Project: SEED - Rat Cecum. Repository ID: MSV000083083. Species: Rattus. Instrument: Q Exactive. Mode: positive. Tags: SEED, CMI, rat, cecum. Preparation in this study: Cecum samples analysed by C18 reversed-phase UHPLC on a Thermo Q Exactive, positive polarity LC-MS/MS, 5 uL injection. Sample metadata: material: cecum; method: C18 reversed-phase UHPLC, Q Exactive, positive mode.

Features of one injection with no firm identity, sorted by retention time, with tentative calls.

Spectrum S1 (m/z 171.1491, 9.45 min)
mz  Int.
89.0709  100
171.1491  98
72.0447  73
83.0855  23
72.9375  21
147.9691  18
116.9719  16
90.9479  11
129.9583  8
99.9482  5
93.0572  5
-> Tentatively 3-Cyclohexyl-1,1-dimethylurea, CN(C)C(=O)NC1CCCCC1 (C9H18N2O, [M+H]+).
Candidates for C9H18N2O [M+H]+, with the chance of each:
- 3-Cyclohexyl-1,1-dimethylurea, CN(C)C(=O)NC1CCCCC1: 0.59
- something else: 0.41
Fragment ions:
- m/z 72.0447 C3H6NO+ (C6H13N lost)
- m/z 83.0855 C6H11+ (C3H8N2O lost)
- m/z 89.0709 C3H9N2O+ (C6H10 lost)
- m/z 171.1491 precursor

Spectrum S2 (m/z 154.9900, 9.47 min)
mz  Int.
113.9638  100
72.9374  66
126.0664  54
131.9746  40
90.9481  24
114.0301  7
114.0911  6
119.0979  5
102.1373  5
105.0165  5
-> Reads as inorganic or metal-containing ion.

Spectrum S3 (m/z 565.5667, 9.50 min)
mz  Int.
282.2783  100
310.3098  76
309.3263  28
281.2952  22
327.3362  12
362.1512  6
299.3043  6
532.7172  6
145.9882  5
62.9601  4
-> [M+H]+ of C36H72N2O2; probably N-[2-(hexadecanoylamino)ethyl]octadecanamide, CCCCCCCCCCCCCCCCCC(=O)NCCNC(=O)CCCCCCCCCCCCCCC or a near isomer. Likely class: Fatty Acyls.
Candidates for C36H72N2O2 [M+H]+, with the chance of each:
- N-[2-(hexadecanoylamino)ethyl]octadecanamide, CCCCCCCCCCCCCCCCCC(=O)NCCNC(=O)CCCCCCCCCCCCCCC: 0.73
- something else: 0.27
Fragment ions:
- m/z 281.2952 C18H37N2+
- m/z 282.2783 C18H36NO+
- m/z 309.3263 C20H41N2+
- m/z 310.3098 C20H40NO+
- m/z 327.3362 C20H43N2O+

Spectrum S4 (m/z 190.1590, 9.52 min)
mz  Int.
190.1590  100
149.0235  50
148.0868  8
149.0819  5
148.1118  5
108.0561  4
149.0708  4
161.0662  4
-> Ion formula C13H20N+; adduct and structure open. This scan alone may not settle the call.

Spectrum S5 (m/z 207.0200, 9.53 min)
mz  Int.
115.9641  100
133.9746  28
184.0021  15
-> Reads as inorganic or metal-containing ion. This scan alone may not settle the call.

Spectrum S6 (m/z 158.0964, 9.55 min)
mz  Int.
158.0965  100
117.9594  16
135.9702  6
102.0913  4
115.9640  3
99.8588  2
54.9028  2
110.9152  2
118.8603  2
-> Reads as inorganic or metal-containing ion. This scan alone may not settle the call.

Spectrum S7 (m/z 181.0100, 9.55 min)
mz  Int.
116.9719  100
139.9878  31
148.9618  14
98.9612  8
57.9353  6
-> Reads as inorganic or metal-containing ion.

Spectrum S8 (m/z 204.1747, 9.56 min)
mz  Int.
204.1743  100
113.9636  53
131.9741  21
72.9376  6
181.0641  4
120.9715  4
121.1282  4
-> Tentative composition C14H22N+. This scan alone may not settle the call.
